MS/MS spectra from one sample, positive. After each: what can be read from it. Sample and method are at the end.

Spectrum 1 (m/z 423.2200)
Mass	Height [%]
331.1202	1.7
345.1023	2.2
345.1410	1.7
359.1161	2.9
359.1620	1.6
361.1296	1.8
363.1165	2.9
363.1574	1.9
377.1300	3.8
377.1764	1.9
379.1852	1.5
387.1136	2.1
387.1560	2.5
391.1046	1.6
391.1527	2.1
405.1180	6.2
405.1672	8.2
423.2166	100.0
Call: Mass differences fit C2H6O to 377.1764. No formula scored well. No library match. RT 3.1 min.

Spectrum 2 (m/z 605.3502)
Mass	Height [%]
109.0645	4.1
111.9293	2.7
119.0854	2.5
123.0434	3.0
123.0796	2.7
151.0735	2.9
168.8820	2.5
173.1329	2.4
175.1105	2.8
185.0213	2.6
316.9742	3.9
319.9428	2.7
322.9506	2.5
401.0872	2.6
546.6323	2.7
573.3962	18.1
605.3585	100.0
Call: By mass alone: 123.0796 C8H11O+, 123.0434 C7H7O2+, 119.0854 C9H11+, 109.0645 C7H9O+. No formula scored well. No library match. RT 8.3 min.

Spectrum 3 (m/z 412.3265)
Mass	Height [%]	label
89.0592	15.1	C4H9O2+
124.1115	100.0
133.0851	11.0	C6H13O3+
394.2029	5.0
412.3235	53.4	precursor
Call: The ion is C20H46NO7+. A better scan would help confirm this. Estimated probability 0.97. RT 8.6 min.

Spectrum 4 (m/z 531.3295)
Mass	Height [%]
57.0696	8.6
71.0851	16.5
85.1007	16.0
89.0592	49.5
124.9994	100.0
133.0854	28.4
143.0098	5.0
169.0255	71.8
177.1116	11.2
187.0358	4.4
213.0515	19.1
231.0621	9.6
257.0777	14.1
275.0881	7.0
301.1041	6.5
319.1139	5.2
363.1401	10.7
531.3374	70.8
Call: By mass alone: 133.0854 C6H13O3+, 89.0592 C4H9O2+, 85.1007 C6H13+, 71.0851 C5H11+, 57.0696 C4H9+. Formula candidates: C29H48NaO7+ (100% of fragment height). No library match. RT 9.7 min.

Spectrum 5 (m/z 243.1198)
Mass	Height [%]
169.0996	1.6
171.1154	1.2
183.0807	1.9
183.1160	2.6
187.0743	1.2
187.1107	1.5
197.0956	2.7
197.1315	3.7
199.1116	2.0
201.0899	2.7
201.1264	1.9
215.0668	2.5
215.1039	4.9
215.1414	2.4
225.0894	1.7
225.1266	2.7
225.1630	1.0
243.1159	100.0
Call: No formula scored well. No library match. RT 5.0 min.

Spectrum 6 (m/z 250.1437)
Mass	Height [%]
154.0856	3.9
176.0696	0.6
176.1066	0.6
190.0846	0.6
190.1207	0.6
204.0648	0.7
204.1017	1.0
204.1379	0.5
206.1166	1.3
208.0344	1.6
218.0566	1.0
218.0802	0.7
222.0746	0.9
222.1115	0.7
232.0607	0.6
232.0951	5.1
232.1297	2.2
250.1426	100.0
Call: The ion is C14H20NO3+. A better scan would help confirm this. RT 1.7 min.

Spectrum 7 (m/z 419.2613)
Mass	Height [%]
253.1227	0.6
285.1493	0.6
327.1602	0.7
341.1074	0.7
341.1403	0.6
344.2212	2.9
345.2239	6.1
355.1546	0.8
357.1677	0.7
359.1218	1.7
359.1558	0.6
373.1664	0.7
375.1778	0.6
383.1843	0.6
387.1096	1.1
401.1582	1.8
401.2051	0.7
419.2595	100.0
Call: The ion is C19H40NaO8+. Another ion of the same compound would help confirm this. RT 5.3 min.

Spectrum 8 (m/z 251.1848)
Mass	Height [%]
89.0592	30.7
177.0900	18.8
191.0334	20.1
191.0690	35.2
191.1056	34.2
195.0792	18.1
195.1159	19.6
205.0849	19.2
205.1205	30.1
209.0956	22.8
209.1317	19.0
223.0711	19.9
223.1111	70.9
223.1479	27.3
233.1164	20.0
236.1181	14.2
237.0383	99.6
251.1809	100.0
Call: The ion is C12H27O5+. A better scan would help confirm this. RT 5.1 min.

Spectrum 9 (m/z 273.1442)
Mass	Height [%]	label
88.0751	1.2	C4H10NO+
185.0946	1.0
199.1107	1.2
213.0905	1.0
213.1263	1.1
214.1069	0.9	C10H16NO4+ (loss of C2H5NO)
227.1019	2.0	C10H15N2O4+ (loss of C2H6O)
227.1432	1.1
229.0604	1.0
231.1328	3.7	C10H19N2O4+ (loss of C2H2O)
237.1239	1.8
245.0914	1.0
245.1121	6.8	C10H17N2O5+ (loss of C2H4)
255.0758	1.9
255.1335	3.6	C12H19N2O4+ (loss of H2O)
255.1747	1.9
258.1202	7.1	C11H18N2O5+•
273.1432	100.0	precursor
Call: Best ion formula, uncertain: C12H21N2O5+. Another ion of the same compound would help confirm this. Estimated probability 0.62. RT 1.1 min.

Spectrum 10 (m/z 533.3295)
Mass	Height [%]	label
81.0693	1.5	C6H9+
93.0693	1.6	C7H9+
95.0850	2.0	C7H11+
107.0847	1.7	C8H11+
109.1003	1.6	C8H13+
119.0842	2.0	C9H11+
121.1007	2.5	C9H13+
131.0846	1.4	C10H11+
133.1002	1.9	C10H13+
139.0148	9.9
145.0998	1.4	C11H13+
161.1319	2.8	C12H17+
185.1317	1.3	C14H17+
213.0512	3.6
333.2410	10.4
335.1809	5.1
389.2118	1.8	C17H34NaO8+
533.3285	100.0	precursor
Call: Best ion formula, uncertain: C25H50NaO10+. Another ion of the same compound would help confirm this. Estimated probability 0.71. RT 8.4 min.

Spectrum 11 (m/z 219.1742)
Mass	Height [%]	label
121.1009	0.7	C9H13+ (loss of C6H10O)
135.0794	0.7	C9H11O+ (loss of C6H12)
135.1166	0.6	C10H15+ (loss of C5H8O)
145.1008	1.0	C11H13+ (loss of C4H10O)
149.0954	0.7	C10H13O+ (loss of C5H10)
159.0804	1.1
159.1163	1.8	C12H15+ (loss of C3H8O)
163.0746	1.1
163.1116	1.4	C11H15O+ (loss of C4H8)
173.0960	0.8
173.1321	1.1	C13H17+ (loss of C2H6O)
177.0906	2.0
177.1272	0.7	C12H17O+ (loss of C3H6)
191.1062	0.7
191.1430	0.9	C13H19O+ (loss of C2H4)
201.1275	1.5
201.1631	0.6	C15H21+ (loss of H2O)
219.1737	100.0	precursor
Call: The ion is C15H23O+. Estimated probability 1.00. RT 9.1 min.

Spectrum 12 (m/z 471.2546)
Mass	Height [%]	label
89.0413	59.8	C4H9S+
95.0852	6.2	C7H11+
107.0520	14.6	C4H11OS+
107.0853	4.4	C8H11+
109.1003	5.6	C8H13+
124.9991	17.7	C2H6O4P+
137.0962	4.0	C9H13O+
184.0734	4.5
187.0180	19.7
285.2412	100.0	C17H33O3+
391.2226	4.8	C19H36O6P+ (loss of C2H8OS)
439.2071	4.3
453.2189	4.4
Call: Best ion formula, uncertain: C21H44O7PS+. Estimated probability 0.54. RT 8.7 min.

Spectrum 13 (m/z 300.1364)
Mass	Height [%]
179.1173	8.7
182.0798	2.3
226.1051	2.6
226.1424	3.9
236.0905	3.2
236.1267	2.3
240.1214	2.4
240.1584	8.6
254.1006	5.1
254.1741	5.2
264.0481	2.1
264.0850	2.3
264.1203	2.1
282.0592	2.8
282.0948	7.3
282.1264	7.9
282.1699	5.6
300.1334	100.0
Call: No formula scored well. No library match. RT 1.7 min.

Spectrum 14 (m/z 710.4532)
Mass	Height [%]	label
87.0437	11.6	C4H7O2+
89.0592	84.1	C4H9O2+
101.0592	10.8	C5H9O2+
107.0699	9.2	C4H11O3+
131.0693	4.8	C6H11O3+
133.0854	100.0	C6H13O3+
145.0857	9.5	C7H13O3+
177.1116	25.3	C8H17O4+
Call: C31H68NO16+; most likely C31H64O16 as [M+NH4]+. No structure assigned. Class: Organooxygen compounds. Estimated probability 0.84. RT 4.1 min.
Chance of each structure for C31H64O16 [M+NH4]+: COCCOCCOCCOCCOCCOCCOCCOCCOCCOCCOCCOCCOCCOCCOCCO (0.15); OCCOCCOCCOCCOCCOCCOCCCOCCOCCOCCOCCOCCOCCOCCOCCO (in silico) (0.03); CC(COCCOCCOCCOCCOCCOCCOCCO)OCCOCCOCCOCCOCCOCCOCCO (in silico) (0.03); OCCOCCOCCOCCOCCOCCOCCOCCCOCCOCCOCCOCCOCCOCCOCCO (in silico) (0.03); not listed (0.76)

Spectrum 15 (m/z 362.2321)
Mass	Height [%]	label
84.0802	21.0	C5H10N+
91.0536	26.5	C7H7+
129.0699	10.4	C10H9+
174.0899	41.5	C11H12NO+
175.0747	12.5	C11H11O2+
192.1011	100.0	C11H14NO2+
210.1116	94.4	C11H16NO3+
227.2006	11.1
228.1370	20.2	C15H18NO+
254.2469	26.3
256.1317	44.8
256.2627	10.0
260.1626	30.3	C16H22NO2+
270.2422	11.1
288.1581	72.5	C17H22NO3+ (loss of C4H10O)
298.1429	51.1
330.1698	52.4
344.2189	15.1
Call: C21H32NO4+; most likely C21H31NO4 as [M+H]+. No structure assigned. Estimated probability 0.72. RT 8.1 min.

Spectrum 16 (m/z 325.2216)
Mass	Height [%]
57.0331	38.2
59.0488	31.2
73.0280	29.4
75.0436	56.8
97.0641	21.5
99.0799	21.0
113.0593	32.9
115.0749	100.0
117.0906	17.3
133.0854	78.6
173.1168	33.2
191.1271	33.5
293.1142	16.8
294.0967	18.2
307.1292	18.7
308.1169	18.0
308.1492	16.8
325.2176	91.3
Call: By mass alone: 133.0854 C6H13O3+, 117.0906 C6H13O2+, 115.0749 C6H11O2+, 113.0593 C6H9O2+, 99.0799 C6H11O+, 97.0641 C6H9O+, 75.0436 C3H7O2+, 73.0280 C3H5O2+, 59.0488 C3H7O+, 57.0331 C3H5O+. Formula candidates: C15H33O7+ (70% of fragment height). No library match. RT 3.9 min.

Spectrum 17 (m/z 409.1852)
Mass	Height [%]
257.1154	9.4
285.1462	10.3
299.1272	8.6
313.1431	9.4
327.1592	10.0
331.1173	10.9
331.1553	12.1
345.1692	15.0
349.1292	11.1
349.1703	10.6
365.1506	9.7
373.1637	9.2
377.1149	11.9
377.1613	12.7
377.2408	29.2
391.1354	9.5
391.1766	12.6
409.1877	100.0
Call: Mass differences fit 2 H2O to 373.1637. No formula scored well. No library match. RT 5.7 min.

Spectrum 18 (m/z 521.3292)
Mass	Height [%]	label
123.0803	0.6	C8H11O+
133.1008	0.7	C10H13+
135.0804	0.7	C9H11O+
139.0748	0.6	C8H11O2+
149.0958	0.7	C10H13O+
151.0744	0.8	C9H11O2+
161.0954	0.5	C11H13O+
165.0908	0.6	C10H13O2+
187.1114	0.6	C13H15O+
193.1229	0.5
199.1117	0.7	C14H15O+
255.1373	0.6	C17H19O2+
290.2104	0.6
443.1661	0.7
477.2096	1.0
489.2095	0.9
503.1868	0.9
521.3293	100.0	precursor
Call: C24H50NaO10+; most likely C24H50O10 as [M+Na]+. No structure assigned. Class: Organooxygen compounds. Another ion of the same compound would help confirm this. Estimated probability 0.92. RT 6.2 min.

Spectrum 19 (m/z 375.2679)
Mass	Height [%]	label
69.0699	4.8	C5H9+
95.0855	4.5	C7H11+
105.0697	4.9	C8H9+
109.1011	6.1	C8H13+
121.1009	4.3	C9H13+
149.1325	6.3	C11H17+
171.0790	9.3	C12H11O+
173.0962	6.2	C12H13O+
221.0968	5.6
225.1276	7.3
227.1439	4.1
237.1280	4.2
239.1449	4.2
249.1281	5.1
263.1424	17.7	C19H19O+
265.1589	5.4
360.2440	6.2	C26H32O+•
375.2673	100.0	precursor
Call: Best ion formula, uncertain: C27H35O+. A better scan would help confirm this. Estimated probability 0.75. RT 11.3 min.

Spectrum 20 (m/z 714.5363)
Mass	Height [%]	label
57.0694	4.4	C4H9+
71.0851	7.5	C5H11+
85.1007	8.2	C6H13+
89.0591	13.0	C4H9O2+
133.0854	11.2	C6H13O3+
283.2621	100.0	C18H35O2+
284.2651	4.3
Call: [M+NH4]+ of C36H72O12; a weak lead is CCCCCCCCCCCCCCCC(=O)OCCOCCOCCOCCOCCOCCOCCOCCOCCOCCO or something close to it. Class: Fatty Acyls. Estimated probability 0.62. RT 10.8 min.
Chance of each structure for C36H72O12 [M+NH4]+: CCCCCCCCCCCCCCCC(=O)OCCOCCOCCOCCOCCOCCOCCOCCOCCOCCO (0.62); not listed (0.38)

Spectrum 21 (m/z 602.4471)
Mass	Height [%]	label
57.0331	32.7	C3H5O+
59.0488	51.2	C3H7O+
73.0276	12.9	C3H5O2+
75.0435	56.7	C3H7O2+
97.0639	18.0	C6H9O+
99.0800	19.5	C6H11O+
113.0590	26.2	C6H9O2+
115.0748	86.6	C6H11O2+
117.0905	58.0	C6H13O2+
125.8772	8.7
131.0692	10.3	C6H11O3+
133.0855	100.0	C6H13O3+
173.1168	80.6	C9H17O3+
175.1313	11.1	C9H19O3+
184.0720	10.0	C9H12O4+•
191.1273	31.8	C9H19O4+
231.1579	8.5	C12H23O4+
249.1680	14.7	C12H25O5+
Call: Best ion formula, uncertain: C29H64NO11+. Estimated probability 0.53. RT 6.6 min.

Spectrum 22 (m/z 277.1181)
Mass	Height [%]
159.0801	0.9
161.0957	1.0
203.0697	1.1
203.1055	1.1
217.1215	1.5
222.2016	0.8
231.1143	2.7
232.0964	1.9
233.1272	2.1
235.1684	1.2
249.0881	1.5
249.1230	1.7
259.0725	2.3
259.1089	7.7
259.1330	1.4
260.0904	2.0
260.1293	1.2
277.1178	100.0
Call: The ion is C14H17N2O4+. RT 1.5 min.

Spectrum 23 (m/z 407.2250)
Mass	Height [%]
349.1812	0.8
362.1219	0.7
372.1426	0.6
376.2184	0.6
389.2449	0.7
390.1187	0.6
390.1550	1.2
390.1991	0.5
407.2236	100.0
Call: The ion is C17H36NaO9+. Another ion of the same compound would help confirm this. RT 3.5 min.

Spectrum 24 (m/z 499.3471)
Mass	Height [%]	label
57.0337	31.0	C3H5O+
59.0493	51.4	C3H7O+
73.0280	17.9	C3H5O2+
75.0435	59.6	C3H7O2+
97.0643	24.9	C6H9O+
99.0797	23.1	C6H11O+
113.0590	31.3	C6H9O2+
115.0748	95.9	C6H11O2+
116.0784	12.3
117.0906	39.6	C6H13O2+
129.0911	15.7	C7H13O2+
133.0854	100.0	C6H13O3+
134.0891	11.6
173.0937	16.3
173.1163	48.3	C9H17O3+
191.1274	24.1	C9H19O4+
481.1754	11.3
482.2218	14.9
Call: C24H51O10+; most likely C24H50O10 as [M+H]+. No structure assigned. Estimated probability 0.89. RT 6.1 min.

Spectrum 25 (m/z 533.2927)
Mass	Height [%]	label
109.0640	0.9	C7H9O+
121.1005	1.0	C9H13+
123.0801	0.8	C8H11O+
125.0589	0.9	C7H9O2+
135.0793	1.0	C9H11O+
149.0600	0.8	C9H9O2+
149.0959	0.7	C10H13O+
159.0794	0.8	C11H11O+
161.0952	0.9	C11H13O+
191.1058	1.0	C12H15O2+
211.1113	0.8	C15H15O+
217.1208	1.1	C14H17O2+
243.1000	0.7	C15H15O3+
489.2050	1.0
501.1639	1.0
515.1780	1.3
515.2428	1.0
533.2925	100.0	precursor
Call: Best ion formula, uncertain: C24H46NaO11+. A better scan would help confirm this. Estimated probability 0.87. RT 6.4 min.

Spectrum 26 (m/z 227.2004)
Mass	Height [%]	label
81.0700	0.6	C6H9+
95.0854	0.8	C7H11+
227.1997	100.0	precursor
Call: C14H27O2+; most likely C14H26O2 as [M+H]+. No structure assigned. A better scan would help confirm this. Estimated probability 0.71. RT 9.8 min.

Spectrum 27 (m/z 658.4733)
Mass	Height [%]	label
89.0592	7.6	C4H9O2+
133.0854	8.5	C6H13O3+
145.0854	6.0	C7H13O3+
158.0804	10.2	C7H12NO3+
184.0728	19.8	C9H12O4+•
218.1014	11.6	C9H16NO5+
227.1998	100.0	C14H27O2+
Call: Likely CCCCCCCCCCCC(=O)OCCOCCOCCOCCOCCOCCOCCOCCOCCOCCO or a close isomer (C32H64O12, [M+NH4]+). Estimated probability 0.72. RT 9.8 min.
Chance of each structure for C32H64O12 [M+NH4]+: CCCCCCCCCCCC(=O)OCCOCCOCCOCCOCCOCCOCCOCCOCCOCCO (0.72); not listed (0.28)

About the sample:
Source given for the study: environmental samples
MS platform: LTQ Orbitrap Elite
This injection: site: Border Field; latitude and longitude as deposited: 32.54 N, 117.13 W; method: LC-MS/MS positive mode, LTQ Orbitrap Elite; setting: surf zone; material: seawater or river water; extract: PPL solid-phase extraction
Study: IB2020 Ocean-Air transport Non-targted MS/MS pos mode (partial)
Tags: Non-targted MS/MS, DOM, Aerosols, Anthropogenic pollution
